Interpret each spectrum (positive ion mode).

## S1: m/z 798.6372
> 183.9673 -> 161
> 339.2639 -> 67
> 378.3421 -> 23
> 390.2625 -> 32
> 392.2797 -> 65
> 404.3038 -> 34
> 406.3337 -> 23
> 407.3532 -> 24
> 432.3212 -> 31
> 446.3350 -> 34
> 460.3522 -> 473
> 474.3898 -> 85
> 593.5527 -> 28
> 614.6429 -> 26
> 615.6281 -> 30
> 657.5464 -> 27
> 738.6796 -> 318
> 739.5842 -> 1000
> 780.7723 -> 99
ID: Best ion formula, uncertain: C46H89NO7P+. This scan alone may not settle the call. It comes off at 3856 s.

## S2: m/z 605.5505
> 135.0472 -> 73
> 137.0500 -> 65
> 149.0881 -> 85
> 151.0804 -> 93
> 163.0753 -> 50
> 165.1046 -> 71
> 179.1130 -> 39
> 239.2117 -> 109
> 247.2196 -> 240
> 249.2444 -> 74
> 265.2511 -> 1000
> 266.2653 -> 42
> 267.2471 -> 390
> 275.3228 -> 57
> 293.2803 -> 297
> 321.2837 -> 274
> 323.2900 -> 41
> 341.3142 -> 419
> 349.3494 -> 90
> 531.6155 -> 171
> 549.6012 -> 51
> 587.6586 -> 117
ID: Best ion formula, uncertain: C39H73O4+. It comes off at 3811 s.

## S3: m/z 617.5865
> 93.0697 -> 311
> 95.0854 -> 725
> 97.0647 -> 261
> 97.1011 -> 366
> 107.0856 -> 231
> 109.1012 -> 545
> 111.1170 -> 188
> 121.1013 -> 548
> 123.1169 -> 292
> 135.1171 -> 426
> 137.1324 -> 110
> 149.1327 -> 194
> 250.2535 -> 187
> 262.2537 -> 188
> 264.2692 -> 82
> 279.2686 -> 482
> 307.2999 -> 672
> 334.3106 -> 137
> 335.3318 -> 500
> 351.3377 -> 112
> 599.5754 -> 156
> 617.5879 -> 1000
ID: Best ion formula, uncertain: C41H77O3+. This scan alone may not settle the call. It comes off at 3791 s.
Peaks:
  m/z 617.5879 C41H77O3+ (precursor)
  m/z 599.5754 C41H75O2+ (loss of H2O)
  m/z 335.3318 C23H43O+
  m/z 307.2999 C21H39O+
  m/z 279.2686 C19H35O+
  m/z 149.1327 C11H17+
  m/z 137.1324 C10H17+
  m/z 135.1171 C10H15+
  m/z 123.1169 C9H15+
  m/z 121.1013 C9H13+
  m/z 111.1170 C8H15+
  m/z 109.1012 C8H13+
  m/z 107.0856 C8H11+
  m/z 97.1011 C7H13+
  m/z 97.0647 C6H9O+
  m/z 95.0854 C7H11+
  m/z 93.0697 C7H9+

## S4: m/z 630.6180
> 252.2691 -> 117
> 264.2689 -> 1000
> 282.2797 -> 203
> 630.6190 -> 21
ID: A weak lead: Cer 42:2;O2, C42H81NO3, [M+H-H2O]+. It comes off at 3835 s.
Peaks:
  m/z 630.6190 C42H80NO2+ (precursor)
  m/z 282.2797 C18H36NO+
  m/z 264.2689 C18H34N+
  m/z 252.2691 C17H34N+

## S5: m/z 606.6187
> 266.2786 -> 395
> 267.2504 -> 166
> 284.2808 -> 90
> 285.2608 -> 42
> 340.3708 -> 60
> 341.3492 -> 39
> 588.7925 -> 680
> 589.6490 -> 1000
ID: Ion formula C40H80NO2+; adduct and structure open. This scan alone may not settle the call. Some main peaks are unassigned, so the spectrum may be mixed. It comes off at 3847 s.

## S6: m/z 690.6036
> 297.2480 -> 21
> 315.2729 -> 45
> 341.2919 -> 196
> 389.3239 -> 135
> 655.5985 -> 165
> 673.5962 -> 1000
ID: Best ion formula, uncertain: C43H80NO5+. It comes off at 3800 s.

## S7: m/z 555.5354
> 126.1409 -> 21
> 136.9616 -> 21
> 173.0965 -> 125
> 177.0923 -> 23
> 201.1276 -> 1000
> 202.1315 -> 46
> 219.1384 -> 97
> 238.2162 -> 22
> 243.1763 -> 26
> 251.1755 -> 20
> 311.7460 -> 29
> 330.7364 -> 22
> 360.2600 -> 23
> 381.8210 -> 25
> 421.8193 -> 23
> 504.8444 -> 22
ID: Best ion formula, uncertain: C35H71O4+. This scan alone may not settle the call. It comes off at 3802 s.

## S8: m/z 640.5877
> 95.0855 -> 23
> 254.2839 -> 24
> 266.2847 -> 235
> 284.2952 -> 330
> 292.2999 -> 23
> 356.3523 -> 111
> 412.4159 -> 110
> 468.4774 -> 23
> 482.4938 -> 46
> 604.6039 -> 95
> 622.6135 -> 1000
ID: Ion formula C39H78NO5+; adduct and structure open. Some main peaks are unassigned, so the spectrum may be mixed. It comes off at 3806 s.

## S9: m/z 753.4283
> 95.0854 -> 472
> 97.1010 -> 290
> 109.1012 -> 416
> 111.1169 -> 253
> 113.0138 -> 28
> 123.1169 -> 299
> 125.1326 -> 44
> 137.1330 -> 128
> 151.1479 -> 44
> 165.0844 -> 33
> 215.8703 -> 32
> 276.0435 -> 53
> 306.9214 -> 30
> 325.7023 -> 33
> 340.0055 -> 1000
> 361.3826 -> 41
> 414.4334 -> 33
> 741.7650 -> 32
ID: Low-mass fragments fit 137.1330 C10H17+, 123.1169 C9H15+, 111.1169 C8H15+, 109.1012 C8H13+, 97.1010 C7H13+, 95.0854 C7H11+. It comes off at 3849 s.

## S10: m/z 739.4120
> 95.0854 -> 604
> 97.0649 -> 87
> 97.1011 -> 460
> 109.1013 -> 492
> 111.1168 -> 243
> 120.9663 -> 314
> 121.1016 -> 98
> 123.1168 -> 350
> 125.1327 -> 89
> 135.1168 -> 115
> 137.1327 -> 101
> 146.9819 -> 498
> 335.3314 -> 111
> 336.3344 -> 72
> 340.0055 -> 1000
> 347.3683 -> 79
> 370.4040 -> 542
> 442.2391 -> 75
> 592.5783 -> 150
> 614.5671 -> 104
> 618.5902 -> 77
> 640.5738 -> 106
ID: Low-mass fragments fit 137.1327 C10H17+, 135.1168 C10H15+, 125.1327 C9H17+, 123.1168 C9H15+, 121.1016 C9H13+, 111.1168 C8H15+, 109.1013 C8H13+, 97.1011 C7H13+, 97.0649 C6H9O+, 95.0854 C7H11+. It comes off at 3797 s.

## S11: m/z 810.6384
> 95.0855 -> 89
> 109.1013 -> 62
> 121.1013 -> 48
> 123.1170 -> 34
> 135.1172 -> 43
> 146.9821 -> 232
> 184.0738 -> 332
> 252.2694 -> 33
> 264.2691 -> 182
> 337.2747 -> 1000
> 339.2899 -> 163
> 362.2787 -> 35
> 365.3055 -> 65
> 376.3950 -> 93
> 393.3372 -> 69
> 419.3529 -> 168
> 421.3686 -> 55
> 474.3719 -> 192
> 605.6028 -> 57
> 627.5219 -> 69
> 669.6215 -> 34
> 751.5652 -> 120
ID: Best ion formula, uncertain: C47H89NO7P+. It comes off at 3833 s.
Peaks:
  m/z 751.5652 C44H80O7P+ (loss of C3H9N)
  m/z 605.6028 C44H77+
  m/z 474.3719 C26H53NO4P+
  m/z 421.3686 C27H49O3+
  m/z 419.3529 C27H47O3+
  m/z 393.3372 C25H45O3+
  m/z 376.3950 C26H50N+
  m/z 365.3055 C23H41O3+
  m/z 339.2899 C21H39O3+
  m/z 337.2747 C21H37O3+
  m/z 264.2691 C18H34N+
  m/z 184.0738 C5H15NO4P+
  m/z 135.1172 C10H15+
  m/z 121.1013 C9H13+
  m/z 109.1013 C8H13+
  m/z 95.0855 C7H11+

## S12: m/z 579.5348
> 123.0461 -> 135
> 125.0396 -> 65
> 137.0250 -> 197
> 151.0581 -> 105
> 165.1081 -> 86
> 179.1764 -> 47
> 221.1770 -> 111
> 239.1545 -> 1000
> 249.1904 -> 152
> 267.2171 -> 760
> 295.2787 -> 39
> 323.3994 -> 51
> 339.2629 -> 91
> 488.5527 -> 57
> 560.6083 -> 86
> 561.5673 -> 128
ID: Ion formula C37H71O4+; adduct and structure open. This scan alone may not settle the call. It comes off at 3799 s.

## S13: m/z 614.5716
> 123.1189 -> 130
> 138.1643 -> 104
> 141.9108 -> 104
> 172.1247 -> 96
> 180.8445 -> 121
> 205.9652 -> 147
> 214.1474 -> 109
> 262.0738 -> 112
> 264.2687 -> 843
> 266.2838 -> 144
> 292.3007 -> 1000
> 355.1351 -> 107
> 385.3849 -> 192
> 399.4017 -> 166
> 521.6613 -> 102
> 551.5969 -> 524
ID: Best ion formula, uncertain: C37H76NO5+. It comes off at 3798 s.
Peaks:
  m/z 292.3007 C20H38N+
  m/z 266.2838 C18H36N+
  m/z 264.2687 C18H34N+

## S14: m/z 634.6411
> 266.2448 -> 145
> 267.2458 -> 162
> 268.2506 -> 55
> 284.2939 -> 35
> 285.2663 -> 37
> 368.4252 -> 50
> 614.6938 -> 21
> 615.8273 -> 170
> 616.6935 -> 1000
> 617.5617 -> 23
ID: Best ion formula, uncertain: C42H82NO2+. What was isolated is the M+2 isotope of that ion. It comes off at 3851 s.

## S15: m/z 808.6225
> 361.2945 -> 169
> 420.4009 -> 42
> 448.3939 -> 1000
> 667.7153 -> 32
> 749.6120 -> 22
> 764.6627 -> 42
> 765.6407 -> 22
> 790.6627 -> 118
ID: Ion formula C47H87NO7P+; adduct and structure open. This scan alone may not settle the call. It comes off at 3814 s.

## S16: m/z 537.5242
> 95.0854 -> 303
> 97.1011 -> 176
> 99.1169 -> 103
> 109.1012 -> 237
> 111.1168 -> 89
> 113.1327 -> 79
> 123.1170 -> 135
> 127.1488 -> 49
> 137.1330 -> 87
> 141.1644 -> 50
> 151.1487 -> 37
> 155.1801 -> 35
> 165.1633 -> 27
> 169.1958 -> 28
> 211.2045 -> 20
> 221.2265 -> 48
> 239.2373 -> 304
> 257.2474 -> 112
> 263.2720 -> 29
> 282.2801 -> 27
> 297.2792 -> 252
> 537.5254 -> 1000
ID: Best ion formula, uncertain: C35H69O3+. This ion alone may not settle the call. It comes off at 3802 s.
Peaks:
  m/z 537.5254 C35H69O3+ (precursor)
  m/z 297.2792 C19H37O2+
  m/z 257.2474 C16H33O2+
  m/z 239.2373 C16H31O+
  m/z 221.2265 C16H29+
  m/z 169.1958 C12H25+
  m/z 165.1633 C12H21+
  m/z 155.1801 C11H23+
  m/z 151.1487 C11H19+
  m/z 141.1644 C10H21+
  m/z 137.1330 C10H17+
  m/z 127.1488 C9H19+
  m/z 123.1170 C9H15+
  m/z 113.1327 C8H17+
  m/z 111.1168 C8H15+
  m/z 109.1012 C8H13+
  m/z 99.1169 C7H15+
  m/z 97.1011 C7H13+
  m/z 95.0854 C7H11+

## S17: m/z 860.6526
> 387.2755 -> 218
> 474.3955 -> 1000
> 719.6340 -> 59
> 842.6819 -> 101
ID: Probably PE O-46:7, C51H90NO7P, as [M+H]+. It comes off at 3823 s.
Peaks:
  m/z 719.6340 C49H83O3+
  m/z 474.3955 C30H52NO3+

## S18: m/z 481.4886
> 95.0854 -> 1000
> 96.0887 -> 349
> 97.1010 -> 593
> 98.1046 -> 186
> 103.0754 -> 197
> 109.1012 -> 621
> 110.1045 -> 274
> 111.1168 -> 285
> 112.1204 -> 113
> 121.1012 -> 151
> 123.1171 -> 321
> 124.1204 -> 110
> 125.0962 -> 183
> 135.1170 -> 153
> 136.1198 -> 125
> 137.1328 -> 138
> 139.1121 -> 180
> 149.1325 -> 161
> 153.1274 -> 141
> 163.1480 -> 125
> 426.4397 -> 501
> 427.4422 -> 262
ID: Low-mass fragments fit 163.1480 C12H19+, 153.1274 C10H17O+, 149.1325 C11H17+, 139.1121 C9H15O+, 137.1328 C10H17+, 135.1170 C10H15+, 125.0962 C8H13O+, 123.1171 C9H15+, 121.1012 C9H13+, 111.1168 C8H15+, 109.1012 C8H13+, 103.0754 C5H11O2+, 97.1010 C7H13+, 95.0854 C7H11+. It comes off at 3833 s.

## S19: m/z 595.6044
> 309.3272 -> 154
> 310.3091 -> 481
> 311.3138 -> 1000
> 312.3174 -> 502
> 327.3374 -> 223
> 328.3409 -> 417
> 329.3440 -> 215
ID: Best ion formula, uncertain: C38H77N2O2+. What was isolated is the M+2 isotope of that ion. It comes off at 3770 s.

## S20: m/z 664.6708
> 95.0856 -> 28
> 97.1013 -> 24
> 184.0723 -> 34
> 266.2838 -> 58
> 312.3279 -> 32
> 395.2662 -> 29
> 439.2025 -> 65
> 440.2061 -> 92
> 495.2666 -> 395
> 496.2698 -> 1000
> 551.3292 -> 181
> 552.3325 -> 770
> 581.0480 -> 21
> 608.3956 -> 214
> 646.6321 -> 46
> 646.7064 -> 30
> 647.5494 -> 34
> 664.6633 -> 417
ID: Likely inorganic or metal-containing ion. This scan alone may not settle the call. It comes off at 3848 s.

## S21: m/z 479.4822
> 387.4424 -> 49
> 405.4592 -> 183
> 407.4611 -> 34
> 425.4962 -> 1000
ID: Best ion formula, uncertain: C32H63O2+. This scan alone may not settle the call. Some main peaks are unassigned, so the spectrum may be mixed. It comes off at 3827 s.

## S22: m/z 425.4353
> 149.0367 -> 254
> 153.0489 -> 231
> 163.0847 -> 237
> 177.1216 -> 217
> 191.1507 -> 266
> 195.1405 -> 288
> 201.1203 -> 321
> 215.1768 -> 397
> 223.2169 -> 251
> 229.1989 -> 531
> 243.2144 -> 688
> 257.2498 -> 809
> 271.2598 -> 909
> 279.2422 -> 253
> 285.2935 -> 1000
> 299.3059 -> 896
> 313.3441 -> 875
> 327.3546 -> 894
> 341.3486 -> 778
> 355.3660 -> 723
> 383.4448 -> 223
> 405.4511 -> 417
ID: Best ion formula, uncertain: C28H57O2+. Some main peaks are unassigned, so the spectrum may be mixed. It comes off at 3827 s.

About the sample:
Organism or sample type: Homo sapiens
Acquired on: LTQ Orbitrap Velos
Material: Calu-3 2B4 cells
Method: lipidomics, positive mode
Treatment: mock infection
Time: 18 hours
Title: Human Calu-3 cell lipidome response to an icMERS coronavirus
